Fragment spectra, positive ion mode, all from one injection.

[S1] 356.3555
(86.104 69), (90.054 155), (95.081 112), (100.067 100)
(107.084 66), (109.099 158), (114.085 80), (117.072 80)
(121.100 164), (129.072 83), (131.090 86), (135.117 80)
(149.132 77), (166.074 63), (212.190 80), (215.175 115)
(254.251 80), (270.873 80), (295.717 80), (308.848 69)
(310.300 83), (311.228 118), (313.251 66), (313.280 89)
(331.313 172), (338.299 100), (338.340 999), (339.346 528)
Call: Fragments with one fitting formula: 149.132 C11H17+, 135.117 C10H15+, 90.054 C3H8NO2+. No formula scored well. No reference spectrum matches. RT 427 s.

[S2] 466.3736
(133.084 25), (227.200 22), (255.232 999) <C16H31O2+>, (256.236 230)
(257.242 24), (449.346 110) <C24H49O7+ (loss of NH3)>, (450.350 28), (466.374 24) <C24H52NO7+ precursor>
Call: Tentatively CCCCCCCCCCCCCC(=O)OCCOCCOCCOCCOCCO or a related isomer (C24H48O7, [M+NH4]+). RT 417 s.
Candidates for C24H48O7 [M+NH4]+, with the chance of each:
  CCCCCCCCCCCCCC(=O)OCCOCCOCCOCCOCCO (0.67)
  something else (0.33)

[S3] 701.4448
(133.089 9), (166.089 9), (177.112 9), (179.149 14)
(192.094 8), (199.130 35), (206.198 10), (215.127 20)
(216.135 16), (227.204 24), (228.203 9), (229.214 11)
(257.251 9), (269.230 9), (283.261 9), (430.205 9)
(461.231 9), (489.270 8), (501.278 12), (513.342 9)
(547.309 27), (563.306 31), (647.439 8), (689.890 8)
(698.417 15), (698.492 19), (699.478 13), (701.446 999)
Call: Best ion formula, uncertain: C35H66NaO12+. This ion alone may not settle the call. RT 419 s.

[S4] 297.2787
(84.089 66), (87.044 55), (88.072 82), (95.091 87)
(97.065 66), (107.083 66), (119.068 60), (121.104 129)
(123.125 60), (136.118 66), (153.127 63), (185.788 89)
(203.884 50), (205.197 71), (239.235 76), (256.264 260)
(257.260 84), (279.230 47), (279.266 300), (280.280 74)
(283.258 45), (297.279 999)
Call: A weak lead: FA 19:1, C19H36O2, [M+H]+. RT 425 s.

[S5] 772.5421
(80.882 22), (171.138 999) <C10H19O2+>, (172.143 119), (173.141 21)
(177.112 28), (199.170 48), (255.226 22), (339.304 26)
(772.541 312) <C38H78NO14+ precursor>
Call: Tentatively CCCCCCCC(=O)OCCOCCOCCOCCOCCOCCOCCOCCOCCOCCOCCOC(=O)CCCCCCC or a related isomer (C38H74O14, [M+NH4]+). This scan alone may not settle the call. RT 420 s.
Candidates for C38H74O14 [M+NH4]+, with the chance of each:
  CCCCCCCC(=O)OCCOCCOCCOCCOCCOCCOCCOCCOCCOCCOCCOC(=O)CCCCCCC (0.23)
  CCCCCCCCCC(=O)OCCOCCOCCOCCOCCOCCOCCOCCOCCOCCOCCOC(=O)CCCCC (0.19)
  CCCCCCCC(=O)OCCOCCOCCOCCOCCOCCOCCOCCOCCOCCOCCOC(=O)C(CC)CCCC (0.11)
  CCCCC(CC)C(=O)OCCOCCOCCOCCOCCOCCOCCOCCOCCOCCOCCOC(=O)C(CC)CCCC (0.04)
  something else (0.43)

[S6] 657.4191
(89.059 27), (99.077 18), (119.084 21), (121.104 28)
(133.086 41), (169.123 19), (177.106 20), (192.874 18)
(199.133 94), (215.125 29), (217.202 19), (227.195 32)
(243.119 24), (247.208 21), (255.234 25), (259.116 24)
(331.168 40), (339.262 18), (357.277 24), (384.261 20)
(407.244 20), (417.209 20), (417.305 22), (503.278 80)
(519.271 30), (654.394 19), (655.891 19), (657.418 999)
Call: Fragments with one fitting formula: 169.123 C10H17O2+, 89.059 C4H9O2+. No formula scored well. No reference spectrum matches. RT 421 s.

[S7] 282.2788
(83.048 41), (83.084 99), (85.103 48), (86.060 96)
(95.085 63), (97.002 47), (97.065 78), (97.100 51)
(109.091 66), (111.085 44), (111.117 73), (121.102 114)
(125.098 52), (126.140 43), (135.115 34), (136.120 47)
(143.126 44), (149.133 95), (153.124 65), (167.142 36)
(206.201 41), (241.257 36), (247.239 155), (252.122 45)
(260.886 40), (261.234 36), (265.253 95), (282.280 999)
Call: Ion formula C18H36NO+; adduct and structure open. RT 431 s.

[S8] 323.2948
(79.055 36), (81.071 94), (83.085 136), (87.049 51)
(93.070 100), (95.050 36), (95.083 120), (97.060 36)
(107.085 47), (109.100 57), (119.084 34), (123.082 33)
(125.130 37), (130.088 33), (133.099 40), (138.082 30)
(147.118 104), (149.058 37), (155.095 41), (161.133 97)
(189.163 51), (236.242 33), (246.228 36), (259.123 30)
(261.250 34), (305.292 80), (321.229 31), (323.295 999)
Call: Ion formula C21H39O2+; adduct and structure open. This scan alone may not settle the call. RT 433 s.

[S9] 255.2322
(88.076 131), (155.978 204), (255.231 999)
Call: Best ion formula, uncertain: C16H31O2+. This scan alone may not settle the call. RT 421 s.

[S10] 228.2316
(79.054 39) <C6H7+ (loss of C8H23NO)>, (83.086 106) <C6H11+ (loss of C8H19NO)>, (110.103 47), (115.079 26)
(123.075 31), (199.104 28), (206.988 30), (210.222 25) <C14H28N+ (loss of H2O)>
(228.232 999) <C14H30NO+ precursor>
Call: Best ion formula, uncertain: C14H30NO+. RT 432 s.
Candidates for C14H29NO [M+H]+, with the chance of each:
  2-ethyl-4,4,6-trimethyl-2-pentan-2-yl-1,3-oxazinane, CCCC(C)C1(CC)NC(C)(C)CC(C)O1 (0.10)
  CCCCC1CCCC(CC(O)CC)N1C (in silico) (0.05)
  something else (0.85)

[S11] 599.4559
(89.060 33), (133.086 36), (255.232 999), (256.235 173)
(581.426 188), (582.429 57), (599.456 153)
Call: Best ion formula, uncertain: C31H65O10+. What was isolated is the M+2 isotope of that ion. RT 414 s.

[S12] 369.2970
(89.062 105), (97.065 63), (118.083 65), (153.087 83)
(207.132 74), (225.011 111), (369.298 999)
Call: Best ion formula, uncertain: C22H41O4+. This scan alone may not settle the call. RT 434 s.

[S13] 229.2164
(75.044 39) <C3H7O2+ (loss of C11H22)>, (83.048 37), (83.085 35) <C6H11+ (loss of C8H18O2)>, (85.101 309) <C6H13+ (loss of C8H16O2)>
(89.059 215), (90.065 42), (95.087 87), (97.065 33) <C6H9O+ (loss of C8H20O)>
(97.099 75), (103.076 172) <C5H11O2+ (loss of C9H18)>, (109.101 42) <C8H13+ (loss of C6H16O2)>, (111.080 37) <C7H11O+ (loss of C7H18O)>
(111.110 36), (113.131 26), (121.102 69) <C9H13+ (loss of C5H16O2)>, (125.095 32)
(131.108 27), (135.118 45), (145.121 56), (145.818 49)
(167.143 49) <C11H19O+ (loss of C3H10O)>, (173.158 35), (191.178 35), (201.964 23)
(211.128 30), (211.216 49), (227.202 59), (229.215 999) <C14H29O2+ precursor>
Call: C14H29O2+; most likely C14H28O2 as [M+H]+. No structure assigned. Likely class: Fatty Acyls. RT 418 s.

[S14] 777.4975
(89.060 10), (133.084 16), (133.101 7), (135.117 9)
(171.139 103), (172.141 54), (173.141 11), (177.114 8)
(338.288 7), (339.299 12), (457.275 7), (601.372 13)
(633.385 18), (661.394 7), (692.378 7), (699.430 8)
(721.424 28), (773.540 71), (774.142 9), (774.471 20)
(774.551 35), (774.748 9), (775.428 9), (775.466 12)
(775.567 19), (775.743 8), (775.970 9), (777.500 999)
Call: Best ion formula, uncertain: C38H74NaO14+. RT 420 s.

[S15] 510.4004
(89.060 21), (133.085 28), (255.231 999) <C16H31O2+>, (256.235 190)
(493.373 122) <C26H53O8+ (loss of NH3)>, (494.379 29), (510.402 86) <C26H56NO8+ precursor>
Call: Tentatively CCCCCCCCCCCCCC(=O)OCCOCCOCCOCCOCCOCCO or a related isomer (C26H52O8, [M+NH4]+). Likely class: Fatty Acyls. RT 415 s.
Candidates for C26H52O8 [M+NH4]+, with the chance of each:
  CCCCCCCCCCCCCC(=O)OCCOCCOCCOCCOCCOCCO (0.60)
  something else (0.40)

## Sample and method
Organism: Homo sapiens
Mass spectrometer: maXis
Study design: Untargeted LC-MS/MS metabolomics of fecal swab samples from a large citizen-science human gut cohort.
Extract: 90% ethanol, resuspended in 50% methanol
Clinical group: unhealthy (not otherwise specified)
Material: feces
Dataset: AmericanGut3K dataset
